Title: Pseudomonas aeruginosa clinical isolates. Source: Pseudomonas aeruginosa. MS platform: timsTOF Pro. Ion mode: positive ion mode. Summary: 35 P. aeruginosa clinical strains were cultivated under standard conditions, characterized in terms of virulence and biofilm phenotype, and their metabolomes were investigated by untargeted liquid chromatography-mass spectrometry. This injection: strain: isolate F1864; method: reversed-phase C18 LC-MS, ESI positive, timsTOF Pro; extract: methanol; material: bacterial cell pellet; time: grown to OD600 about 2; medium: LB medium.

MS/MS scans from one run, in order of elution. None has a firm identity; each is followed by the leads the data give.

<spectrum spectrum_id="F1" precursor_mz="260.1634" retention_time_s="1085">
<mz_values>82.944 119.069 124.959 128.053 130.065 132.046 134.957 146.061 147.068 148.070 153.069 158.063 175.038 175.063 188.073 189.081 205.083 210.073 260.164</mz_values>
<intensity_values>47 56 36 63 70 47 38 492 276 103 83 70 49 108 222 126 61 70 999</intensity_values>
<ion>"" "" "" "" "C9H8N+" "C8H6NO+" "" "C9H8NO+" "C9H9NO+•" "" "" "" "" "C10H9NO2+•" "" "" "" "" "C16H22NO2+ precursor"</ion>
</spectrum>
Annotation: [M+H]+ of C16H21NO2; best candidate, uncertain: 2-heptyl-3-hydroxy-4(1H)-Quinolone, CCCCCCCc1nc2ccccc2c(O)c1O. This scan alone may not settle the call.
Chance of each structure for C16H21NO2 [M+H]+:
- 2-heptyl-3-hydroxy-4(1H)-Quinolone, CCCCCCCc1nc2ccccc2c(O)c1O 52%
- other 48%

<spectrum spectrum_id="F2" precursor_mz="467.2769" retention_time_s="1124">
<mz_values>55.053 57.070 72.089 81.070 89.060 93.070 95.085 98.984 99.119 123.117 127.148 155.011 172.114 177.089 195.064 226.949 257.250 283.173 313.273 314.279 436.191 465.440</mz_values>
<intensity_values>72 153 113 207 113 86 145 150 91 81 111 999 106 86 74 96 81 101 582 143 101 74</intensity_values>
<ion>"" "C4H9+" "" "C6H9+" "C4H9O2+" "C7H9+" "C7H11+" "H4O4P+" "" "C9H15+" "C9H19+" "C3H8O5P+" "" "" "" "" "" "" "C19H37O3+" "" "" ""</ion>
</spectrum>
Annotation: Best ion formula, uncertain: C22H44O8P+. Likely class: Glycerophospholipids.

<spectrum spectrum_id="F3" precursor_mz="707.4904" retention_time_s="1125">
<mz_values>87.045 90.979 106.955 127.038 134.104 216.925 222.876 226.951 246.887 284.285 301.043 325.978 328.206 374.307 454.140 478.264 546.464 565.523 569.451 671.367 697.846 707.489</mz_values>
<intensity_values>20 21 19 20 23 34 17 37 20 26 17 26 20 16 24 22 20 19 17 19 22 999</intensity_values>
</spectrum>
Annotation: Fragments with one fitting formula: 87.045 C4H7O2+. No formula scored well. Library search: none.
